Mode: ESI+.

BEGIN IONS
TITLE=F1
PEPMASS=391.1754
391.1743 254 C21H27O7+ (precursor)
373.2063 81
373.1597 81
345.1703 79 C20H25O5+ loss of CH2O2
327.1960 59
327.1591 73 C20H23O4+ loss of CH2O2 + H2O
313.1436 60 C19H21O4+ loss of C2H6O3
285.1489 59 C18H21O3+
167.0341 112 C8H7O4+
149.0235 999 C8H5O3+
END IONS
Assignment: Ion C21H27O7+, likely [M+H]+ of C21H26O7; structure open. (p = 0.81). Retention time: 440 s.

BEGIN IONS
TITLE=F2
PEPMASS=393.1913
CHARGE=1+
393.1904 999 C21H29O7+ (precursor)
375.1767 681
357.1699 518 C21H25O5+ loss of 2 H2O
347.1850 478 C20H27O5+ loss of CH2O2
329.1752 543 C20H25O4+ loss of CH2O2 + H2O
315.1592 527 C19H23O4+ loss of C2H6O3
297.1489 475 C19H21O3+ loss of C2H8O4
269.1538 398 C18H21O2+
241.1223 469 C16H17O2+
157.1014 401 C12H13+
END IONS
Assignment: Ion C21H29O7+, likely [M+H]+ of C21H28O7; structure open. Class: Prenol lipids. (p = 0.89). Retention time: 470 s.

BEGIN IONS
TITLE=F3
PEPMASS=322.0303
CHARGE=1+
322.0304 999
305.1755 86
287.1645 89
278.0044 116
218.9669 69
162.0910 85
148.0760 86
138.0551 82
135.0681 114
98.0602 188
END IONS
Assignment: By mass alone: 98.0602 C5H8NO+. Retention time: 458 s.

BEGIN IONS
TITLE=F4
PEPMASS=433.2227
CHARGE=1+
415.2139 979
415.1629 922
397.2001 790 C24H29O5+ loss of 2 H2O
369.2079 747
171.1171 807 C13H15+
145.1014 999 C11H13+
133.1014 877 C10H13+
121.1011 928 C9H13+
109.0650 766 C7H9O+
107.0858 949 C8H11+
END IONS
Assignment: Ion C24H33O7+, likely [M+H]+ of C24H32O7; structure open. (p = 0.71). Retention time: 468 s.

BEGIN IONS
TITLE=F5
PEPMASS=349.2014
349.2020 810 C20H29O5+ (precursor)
331.1914 664 C20H27O4+ loss of H2O
331.1544 999
303.1595 587 C18H23O4+ loss of C2H6O
285.1852 565 C19H25O2+ loss of CH2O2 + H2O
285.1493 677 C18H21O3+ loss of C2H8O2
257.1541 473 C17H21O2+ loss of C3H8O3
243.1382 594 C16H19O2+
229.1230 440 C15H17O2+
171.1171 427 C13H15+
END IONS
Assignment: Ion C20H29O5+, likely [M+H]+ of C20H28O5; structure open. (p = 0.87). Retention time: 453 s.

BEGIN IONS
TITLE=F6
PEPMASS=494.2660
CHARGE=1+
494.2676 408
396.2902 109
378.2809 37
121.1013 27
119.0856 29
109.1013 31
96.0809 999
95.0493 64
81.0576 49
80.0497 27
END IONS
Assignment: Losses from the precursor: H3PO4 to 396.2902. By mass alone: 96.0809 C6H10N+, 95.0493 C6H7O+. Candidate ion formulas, none certain: C28H36N3O5+ (89% of fragment height). Retention time: 466 s.

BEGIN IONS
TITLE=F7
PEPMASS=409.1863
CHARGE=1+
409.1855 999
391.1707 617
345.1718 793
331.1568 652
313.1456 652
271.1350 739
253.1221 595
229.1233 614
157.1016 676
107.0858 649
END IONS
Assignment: Reads as calcium adduct ion (CaC17H36NO5Cl+). (p = 0.63). Retention time: 451 s.

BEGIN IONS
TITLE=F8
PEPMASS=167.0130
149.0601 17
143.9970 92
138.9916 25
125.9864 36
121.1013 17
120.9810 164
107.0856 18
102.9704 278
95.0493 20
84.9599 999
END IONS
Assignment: Likely inorganic or metal-containing ion. (p = 0.80). Retention time: 452 s.

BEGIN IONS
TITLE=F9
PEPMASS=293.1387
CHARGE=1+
293.1388 999 C16H21O5+ (precursor)
275.1647 308
275.1288 221 C16H19O4+ loss of H2O
257.1532 174
247.1695 253
247.1323 206 C15H19O3+ loss of CH2O2
229.1588 164
219.1018 234 C13H15O3+ loss of C3H6O2
187.1118 164 C13H15O+
81.0701 209 C6H9+
END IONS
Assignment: The ion is C16H21O5+. (p = 1.00). Retention time: 472 s.

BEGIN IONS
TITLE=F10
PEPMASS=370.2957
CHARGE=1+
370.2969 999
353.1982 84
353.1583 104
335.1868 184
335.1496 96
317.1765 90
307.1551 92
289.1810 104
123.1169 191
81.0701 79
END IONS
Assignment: Tentative composition C21H40NO4+. Retention time: 462 s.

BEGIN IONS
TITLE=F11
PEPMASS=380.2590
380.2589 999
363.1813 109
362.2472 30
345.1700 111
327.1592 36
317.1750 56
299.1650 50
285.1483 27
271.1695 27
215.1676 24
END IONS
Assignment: Unknown. Retention time: 460 s.

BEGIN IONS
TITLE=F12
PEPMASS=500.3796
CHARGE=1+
483.3522 49 C24H51O9+ loss of NH3
309.2280 27
291.2171 33
251.1852 29
233.1750 122 C12H25O4+
175.1331 390 C9H19O3+
117.0912 999 C6H13O2+
115.0756 81 C6H11O2+
101.0962 48 C6H13O+
99.0806 52 C6H11O+
END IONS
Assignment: [M+NH4]+ of C24H50O9, probably PPG (8), CC(O)COC(C)COC(C)COC(C)COC(C)COC(C)COC(C)COC(C)CO. Class: Organooxygen compounds. (p = 0.75). Retention time: 464 s.
Ranked candidates for C24H50O9 [M+NH4]+: PPG (8), CC(O)COC(C)COC(C)COC(C)COC(C)COC(C)COC(C)COC(C)CO 75% | OCCCOCCCOCCCOCCCOCCCOCCCOCCCOCCCO 5% | CC(O)COC(C)COC(C)COC(C)COCC(C)OCC(C)OCC(C)OCC(C)O 4% | none of these 16%

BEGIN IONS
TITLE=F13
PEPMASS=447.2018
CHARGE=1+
447.2043 999 C24H31O8+ (precursor)
429.2324 214
429.1815 272
383.1840 239
355.1902 196 C22H27O4+ loss of C2H4O4
159.1171 221 C12H15+
135.0804 200 C9H11O+
133.1014 195 C10H13+
121.1014 177 C9H13+
107.0858 233 C8H11+
END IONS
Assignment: The ion is C24H31O8+. (p = 0.98). Retention time: 459 s.

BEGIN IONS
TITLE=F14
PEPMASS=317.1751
317.1754 999 C19H25O4+ (precursor)
299.1646 591 C19H23O3+ loss of H2O
299.1288 277
271.1696 439 C18H23O2+ loss of CH2O2
271.1340 193 C17H19O3+ loss of C2H6O
257.1529 205 C17H21O2+ loss of C2H4O2
257.1167 217 C16H17O3+ loss of C3H8O
253.1587 203 C18H21O+ loss of CH2O2 + H2O
197.1319 214 C15H17+
171.1167 199 C13H15+
END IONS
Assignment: Ion C19H25O4+, likely [M+H]+ of C19H24O4; structure open. (p = 0.74). Retention time: 448 s.

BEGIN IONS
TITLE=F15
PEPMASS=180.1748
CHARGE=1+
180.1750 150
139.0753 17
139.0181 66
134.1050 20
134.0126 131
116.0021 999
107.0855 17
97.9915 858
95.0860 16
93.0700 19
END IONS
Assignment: The ion is C12H22N+. A better scan would help confirm this. Much of the strong signal is not assigned to this ion. Retention time: 446 s.

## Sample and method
Source given for the study: environmental samples
Mass spectrometer: Q Exactive
Preparation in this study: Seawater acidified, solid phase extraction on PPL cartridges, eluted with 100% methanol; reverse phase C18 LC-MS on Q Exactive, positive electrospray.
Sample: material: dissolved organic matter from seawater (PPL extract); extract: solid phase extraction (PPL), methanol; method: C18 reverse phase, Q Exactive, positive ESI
Project: Lab ETNP 2017 and 2018
